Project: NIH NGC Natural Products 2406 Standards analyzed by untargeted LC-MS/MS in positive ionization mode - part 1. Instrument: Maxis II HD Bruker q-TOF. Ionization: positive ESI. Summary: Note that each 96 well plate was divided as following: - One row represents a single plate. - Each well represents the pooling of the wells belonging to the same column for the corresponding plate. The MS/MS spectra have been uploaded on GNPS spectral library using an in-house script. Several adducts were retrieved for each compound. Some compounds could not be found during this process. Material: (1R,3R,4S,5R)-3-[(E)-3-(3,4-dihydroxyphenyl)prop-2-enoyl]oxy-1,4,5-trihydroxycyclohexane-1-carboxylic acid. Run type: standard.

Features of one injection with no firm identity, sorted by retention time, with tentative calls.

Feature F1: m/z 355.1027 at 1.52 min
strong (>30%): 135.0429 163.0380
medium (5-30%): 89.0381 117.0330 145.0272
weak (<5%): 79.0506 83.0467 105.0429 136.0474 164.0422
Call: [M+H]+ of C16H18O9, probably Chlorogenic Acid, O=C(C=Cc1ccc(O)c(O)c1)OC1CC(O)(C(=O)O)CC(O)C1O. Likely class: Cinnamic acids and derivatives.
Peak formulas, by exact mass: 163.0380 C9H7O3+ caffeoyl acylium | 145.0272 C9H5O2+ | 135.0429 C8H7O2+ (*C=Cc1ccc(O)c(O)c1) | 117.0330 C8H5O+ | 89.0381 C7H5+
Structure candidates for C16H18O9 [M+H]+, most likely first: 86% Chlorogenic Acid, O=C(C=Cc1ccc(O)c(O)c1)OC1CC(O)(C(=O)O)CC(O)C1O | 4% Cryptochlorogenic acid, O=C(C=Cc1ccc(O)c(O)c1)OC1C(O)CC(O)(C(=O)O)CC1O | 10% not listed

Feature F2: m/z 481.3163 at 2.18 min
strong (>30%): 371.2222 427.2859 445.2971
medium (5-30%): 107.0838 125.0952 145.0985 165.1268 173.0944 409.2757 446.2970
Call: [M+H]+ of C27H44O7, probably Ecdysterone, CC(C)(O)CCC(O)C(C)(O)C1CCC2(O)C3=CC(=O)C4CC(O)C(O)CC4(C)C3CCC12C. Likely class: Steroids and steroid derivatives.
Peak formulas, by exact mass: 445.2971 C27H41O5+ (2 H2O lost) | 427.2859 C27H39O4+ (3 H2O lost) | 409.2757 C27H37O3+ (H8O4 lost) | 173.0944 C12H13O+ | 165.1268 C11H17O+ | 125.0952 C8H13O+ | 107.0838 C8H11+
Structure candidates for C27H44O7 [M+H]+, most likely first: 74% Ecdysterone, CC(C)(O)CCC(O)C(C)(O)C1CCC2(O)C3=CC(=O)C4CC(O)C(O)CC4(C)C3CCC12C | 3% CC(C)(O)CCC(O)C(C)(O)C1CCC(=O)C23CC(=O)C4CC(O)C(O)CC4(C)C2CCC13C | 23% not listed

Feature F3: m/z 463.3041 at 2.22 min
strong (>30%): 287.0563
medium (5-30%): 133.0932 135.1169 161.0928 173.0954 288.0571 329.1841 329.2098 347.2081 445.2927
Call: Ion C27H43O6+, likely [M+H]+ of C27H42O6; structure open. Much of the strong signal is not assigned to this ion.

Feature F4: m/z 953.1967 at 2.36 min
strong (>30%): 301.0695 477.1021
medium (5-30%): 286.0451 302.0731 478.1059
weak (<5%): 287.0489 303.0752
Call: Best ion formula, uncertain: C44H41O24+.
Peak formulas, by exact mass: 301.0695 C16H13O6+
Structure candidates for C22H20O12 [2M+H]+, most likely first: 10% Chrysoeriol glucuronide, COc1cc(-c2cc(=O)c3c(O)cc(OC4OC(C(=O)O)C(O)C(O)C4O)cc3o2)ccc1O | 6% Diosmetin 7-glucuronide, COc1ccc(-c2cc(=O)c3c(O)cc(OC4OC(C(=O)O)C(O)C(O)C4O)cc3o2)cc1O | 5% 6-O-Methylscutellarin, COc1c(OC2OC(C(=O)O)C(O)C(O)C2O)cc2oc(-c3ccc(O)cc3)cc(=O)c2c1O | 79% not listed

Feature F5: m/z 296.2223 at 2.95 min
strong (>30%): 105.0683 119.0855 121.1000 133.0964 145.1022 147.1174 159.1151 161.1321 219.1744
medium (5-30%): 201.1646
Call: Best ion formula, uncertain: C17H30NO3+.
Peak formulas, by exact mass: 219.1744 C15H23O+ (C2H7NO2 lost) | 201.1646 C15H21+ (C2H9NO3 lost) | 161.1321 C12H17+ (C5H13NO3 lost) | 159.1151 C12H15+ (C5H15NO3 lost) | 147.1174 C11H15+ (C6H15NO3 lost) | 145.1022 C11H13+ (C6H17NO3 lost) | 121.1000 C9H13+ (C8H17NO3 lost) | 119.0855 C9H11+ (C8H19NO3 lost) | 105.0683 C8H9+ (C9H21NO3 lost)
Structure candidates for C17H26O3 [M+NH4]+, most likely first: 10% C=C(C)C1CC(OC(C)=O)C2(C)CCC(=O)C(C)C2C1 | 7% C=C(C)C1CC2=C(C)C(O)CCC2(C)C(OC(C)=O)C1 | 83% not listed

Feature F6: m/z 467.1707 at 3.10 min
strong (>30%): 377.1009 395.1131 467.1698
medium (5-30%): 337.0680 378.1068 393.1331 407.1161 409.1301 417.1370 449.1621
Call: Best ion formula, uncertain: C26H27O8+.
Peak formulas, by exact mass: 467.1698 C26H27O8+ precursor | 449.1621 C26H25O7+ (H2O lost) | 417.1370 C25H21O6+ (CH6O2 lost) | 409.1301 C23H21O7+ (C3H6O lost) | 407.1161 C23H19O7+ (C3H8O lost) | 395.1131 C22H19O7+ (C4H8O lost) | 393.1331 C23H21O6+ (C3H6O2 lost) | 377.1009 C22H17O6+ (C4H10O2 lost) | 337.0680 C19H13O6+ (C7H14O2 lost)

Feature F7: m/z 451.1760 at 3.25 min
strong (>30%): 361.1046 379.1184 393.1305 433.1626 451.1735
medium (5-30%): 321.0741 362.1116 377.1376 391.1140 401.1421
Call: Best ion formula, uncertain: C26H27O7+.
Peak formulas, by exact mass: 451.1735 C26H27O7+ precursor | 433.1626 C26H25O6+ (H2O lost) | 401.1421 C25H21O5+ (CH6O2 lost) | 393.1305 C23H21O6+ (C3H6O lost) | 391.1140 C23H19O6+ (C3H8O lost) | 379.1184 C22H19O6+ (C4H8O lost) | 377.1376 C23H21O5+ (C3H6O2 lost) | 361.1046 C22H17O5+ (C4H10O2 lost) | 321.0741 C19H13O5+ (C7H14O2 lost)
Structure candidates, most likely first: 7% COC1c2c3c(c4occ(-c5ccc(O)cc5)c(=O)c4c2OC1C(C)(C)O)C=CC(C)(C)O3 as [M+H]+ (in silico) | 5% COC1C(c2c3c(c(O)c4c(=O)c(-c5ccc(O)cc5)coc24)C=CC(C)(C)O3)OC1(C)C as [M+H]+ (in silico) | 3% Erythraddison i, COC(c1c2c(c(O)c3c(=O)c(-c4ccc(O)cc4)coc13)C=CC(C)(C)O2)C(O)C(C)(C)O as [M+H-H2O]+ | 3% COC(c1c2c(c(O)c3c(=O)c(-c4ccc(O)cc4)coc13)C=CC(C)(C)O2)C1OC1(C)C as [M+H]+ (in silico) | 82% not listed

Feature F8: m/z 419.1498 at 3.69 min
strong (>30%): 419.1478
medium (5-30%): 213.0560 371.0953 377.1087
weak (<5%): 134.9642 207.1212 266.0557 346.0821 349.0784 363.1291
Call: Best ion formula, uncertain: C25H23O6+. This ion alone may not settle the call.

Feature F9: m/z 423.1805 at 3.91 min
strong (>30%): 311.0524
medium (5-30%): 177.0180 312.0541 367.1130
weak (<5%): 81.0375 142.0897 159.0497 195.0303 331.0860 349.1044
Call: Likely 8-prenylluteone, CC(C)=CCc1c(O)c(CC=C(C)C)c2occ(-c3ccc(O)cc3O)c(=O)c2c1O or a close isomer (C25H26O6, [M+H]+).
Peak formulas, by exact mass: 311.0524 C17H11O6+ (C8H16 lost) | 177.0180 C9H5O4+
Structure candidates for C25H26O6 [M+H]+, most likely first: 26% 8-prenylluteone, CC(C)=CCc1c(O)c(CC=C(C)C)c2occ(-c3ccc(O)cc3O)c(=O)c2c1O | 4% CC(C)=CCc1c(O)c(CC=C(C)C)c2occ(-c3ccc(O)c(O)c3)c(=O)c2c1O | 70% not listed

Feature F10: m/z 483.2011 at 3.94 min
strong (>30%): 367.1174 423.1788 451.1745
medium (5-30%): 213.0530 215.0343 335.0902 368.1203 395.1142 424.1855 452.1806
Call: Best ion formula, uncertain: C27H31O8+.
Peak formulas, by exact mass: 451.1745 C26H27O7+ (CH4O lost) | 423.1788 C25H27O6+ (C2H4O2 lost) | 395.1142 C22H19O7+ (C5H12O lost) | 367.1174 C21H19O6+ (C6H12O2 lost) | 335.0902 C20H15O5+ (C7H16O3 lost) | 215.0343 C12H7O4+ | 213.0530 C13H9O3+

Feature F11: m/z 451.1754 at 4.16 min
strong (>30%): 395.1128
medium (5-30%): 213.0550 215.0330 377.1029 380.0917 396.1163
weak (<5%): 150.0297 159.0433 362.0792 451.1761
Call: Ion C26H27O7+, likely [M+H]+ of C26H26O7; structure open. Likely class: Isoflavonoids.
Peak formulas, by exact mass: 451.1761 C26H27O7+ precursor | 395.1128 C22H19O7+ (C4H8 lost) | 377.1029 C22H17O6+ (C4H10O lost) | 215.0330 C12H7O4+ | 213.0550 C13H9O3+

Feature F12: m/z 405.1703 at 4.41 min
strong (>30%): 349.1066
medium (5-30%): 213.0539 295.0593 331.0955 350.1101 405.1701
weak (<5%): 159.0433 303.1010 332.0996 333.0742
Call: Likely osajin, CC(C)=CCc1c2c(c3occ(-c4ccc(O)cc4)c(=O)c3c1O)C=CC(C)(C)O2 or a close isomer (C25H24O5, [M+H]+). Likely class: Isoflavonoids.
Peak formulas, by exact mass: 405.1701 C25H25O5+ precursor | 349.1066 C21H17O5+ (C4H8 lost) | 331.0955 C21H15O4+ (C4H10O lost) | 295.0593 C17H11O5+ (C8H14 lost) | 213.0539 C13H9O3+ (C12H16O2 lost)
Structure candidates for C25H24O5 [M+H]+, most likely first: 46% osajin, CC(C)=CCc1c2c(c3occ(-c4ccc(O)cc4)c(=O)c3c1O)C=CC(C)(C)O2 | 3% Warangalone, CC(C)=CCc1c2c(c(O)c3c(=O)c(-c4ccc(O)cc4)coc13)C=CC(C)(C)O2 | 51% not listed
